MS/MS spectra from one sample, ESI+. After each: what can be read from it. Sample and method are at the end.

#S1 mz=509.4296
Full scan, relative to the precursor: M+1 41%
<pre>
509.4291(100) = C30H57N2O4+ (precursor)
72.0803(30) = C4H10N+
89.0590(9)
123.1163(5) = C9H15+
356.2776(3) = C20H38NO4+
341.9910(3)
133.0851(3)
455.8484(3)
412.9482(3)
336.1163(3)
</pre>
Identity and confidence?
Ion C30H57N2O4+, likely [M+H]+ of C30H56N2O4; structure open. Estimated probability 0.78. Retention 288 s. Collision energy 35.
Chance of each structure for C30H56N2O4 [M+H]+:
  Bis(1,2,2,6,6-pentamethyl-4-piperidyl) sebacate, CN1C(C)(C)CC(OC(=O)CCCCCCCCC(=O)OC2CC(C)(C)N(C)C(C)(C)C2)CC1(C)C, p=0.27
  CN1C(C)(C)CC(OC(=O)C(CCCCCCCC(=O)O)C2CC(C)(C)N(C)C(C)(C)C2)CC1(C)C, p=0.07
  CN1C(C)(C)CC(OC(=O)CCC(CCCCCC(=O)O)C2CC(C)(C)N(C)C(C)(C)C2)CC1(C)C, p=0.05
  CN1C(C)(C)CC(OC(=O)CCCCCCCCOC(=O)C2CC(C)(C)N(C)C(C)(C)C2)CC1(C)C, p=0.05
  none of these, p=0.56

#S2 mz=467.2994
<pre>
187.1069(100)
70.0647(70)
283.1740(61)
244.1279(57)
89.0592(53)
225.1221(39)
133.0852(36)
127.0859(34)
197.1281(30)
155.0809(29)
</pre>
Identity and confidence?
Unknown. Retention 290 s. Collision energy 35.

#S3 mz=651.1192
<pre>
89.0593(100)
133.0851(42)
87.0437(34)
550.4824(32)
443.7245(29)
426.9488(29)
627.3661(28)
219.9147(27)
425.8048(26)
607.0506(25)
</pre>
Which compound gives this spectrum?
No confident match or formula. The spectrum may be mixed. Retention 339 s. Collision energy 35.

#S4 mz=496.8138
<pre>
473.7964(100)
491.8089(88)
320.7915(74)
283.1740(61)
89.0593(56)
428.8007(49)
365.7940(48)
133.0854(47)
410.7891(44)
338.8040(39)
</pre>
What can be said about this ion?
Likely inorganic or metal-containing ion. Estimated probability 0.65. The spectrum may be mixed. Retention 414 s. Collision energy 35.

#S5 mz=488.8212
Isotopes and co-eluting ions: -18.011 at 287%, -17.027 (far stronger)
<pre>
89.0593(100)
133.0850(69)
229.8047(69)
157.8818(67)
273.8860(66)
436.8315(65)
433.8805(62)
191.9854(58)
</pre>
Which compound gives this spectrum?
Likely inorganic or metal-containing ion. Estimated probability 0.65. Retention 432 s. Collision energy 35.

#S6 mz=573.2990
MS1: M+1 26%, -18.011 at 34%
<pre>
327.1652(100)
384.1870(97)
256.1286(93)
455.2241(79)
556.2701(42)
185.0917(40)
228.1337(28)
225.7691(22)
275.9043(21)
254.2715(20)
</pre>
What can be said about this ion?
Unassigned. Retention 433 s. Collision energy 35.

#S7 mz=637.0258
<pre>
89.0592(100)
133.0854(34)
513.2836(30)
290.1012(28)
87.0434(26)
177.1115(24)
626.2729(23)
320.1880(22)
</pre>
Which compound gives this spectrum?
Unassigned. Retention 434 s. Collision energy 35.

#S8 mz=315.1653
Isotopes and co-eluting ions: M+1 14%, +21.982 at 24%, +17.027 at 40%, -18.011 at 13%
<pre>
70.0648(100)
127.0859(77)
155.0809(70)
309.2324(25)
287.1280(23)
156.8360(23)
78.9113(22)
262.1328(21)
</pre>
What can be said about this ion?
Ranked ion formulas (unconfirmed): C13H23N4O5+ (score 0.55, explains 53%). If right, neutral C13H22N4O5, [M+H]+. Assuming C13H23N4O5+: fragments: 155.0809 C7H11N2O2+, 127.0859 C6H11N2O+, 70.0648 C4H8N+. Retention 480 s. Collision energy 35.

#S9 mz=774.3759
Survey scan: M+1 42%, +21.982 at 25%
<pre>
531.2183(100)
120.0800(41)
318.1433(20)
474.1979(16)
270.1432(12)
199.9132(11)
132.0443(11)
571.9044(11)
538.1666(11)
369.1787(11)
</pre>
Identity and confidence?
Unknown. Retention 497 s. Collision energy 35.

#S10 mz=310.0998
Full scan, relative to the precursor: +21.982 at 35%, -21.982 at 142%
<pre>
310.1005(100) = C11H17N3NaO6+ (precursor)
239.0629(64) = C8H12N2NaO5+ (loss of C3H5NO)
62.0078(46)
101.9209(42)
105.1017(37) = C4H13N2O+
115.8716(36)
152.0906(35) = C5H14NO4+
111.0108(34)
71.0353(32)
</pre>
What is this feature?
Ion C11H17N3NaO6+, likely [M+Na]+ of C11H17N3O6; structure open. Another ion of the same compound would help confirm this. Estimated probability 0.77. Retention 524 s. Collision energy 35.

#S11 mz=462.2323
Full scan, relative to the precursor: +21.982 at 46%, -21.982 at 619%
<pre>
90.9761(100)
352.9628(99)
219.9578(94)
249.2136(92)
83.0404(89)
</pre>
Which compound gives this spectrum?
Ion formula probably C20H33N5NaO6+. Another ion of the same compound would help confirm this. Some main peaks are unassigned, so the spectrum may be mixed. Retention 542 s. Collision energy 35.

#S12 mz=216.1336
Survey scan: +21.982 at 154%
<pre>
88.0753(100) = C4H10NO+
70.0648(59) = C4H8N+
101.0707(30) = C4H9N2O+
159.1122(17) = C7H15N2O2+ (loss of C2H3NO)
96.9551(15)
</pre>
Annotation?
Ion C9H18N3O3+, likely [M+H]+ of C9H17N3O3; structure open. Class: Carboxylic acids and derivatives. Estimated probability 0.87. Retention 565 s. Collision energy 35.

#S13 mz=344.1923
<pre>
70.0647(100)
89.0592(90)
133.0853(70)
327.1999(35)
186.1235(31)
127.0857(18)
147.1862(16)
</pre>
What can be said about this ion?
No confident match or formula. The spectrum may be mixed. Retention 585 s. Collision energy 35.

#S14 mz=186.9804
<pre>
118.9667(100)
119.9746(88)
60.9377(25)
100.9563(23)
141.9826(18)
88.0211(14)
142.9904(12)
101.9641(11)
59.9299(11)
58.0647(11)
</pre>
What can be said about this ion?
Likely inorganic or metal-containing ion. Estimated probability 0.80. Retention 621 s. Collision energy 35.

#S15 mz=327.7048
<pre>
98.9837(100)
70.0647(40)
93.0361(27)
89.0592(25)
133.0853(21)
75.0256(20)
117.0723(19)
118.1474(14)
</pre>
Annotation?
No confident match or formula. The spectrum may be mixed. Retention 624 s. Collision energy 35.

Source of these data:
Species: Homo sapiens
Instrument: Obitrap ID-X Tribrid
Decomposition stage: Skeletonised
Material: tibial bone
Time: 790 days post-mortem
Method: HILIC, positive ESI, metabolomics
Clinical group: deceased body donor
Title: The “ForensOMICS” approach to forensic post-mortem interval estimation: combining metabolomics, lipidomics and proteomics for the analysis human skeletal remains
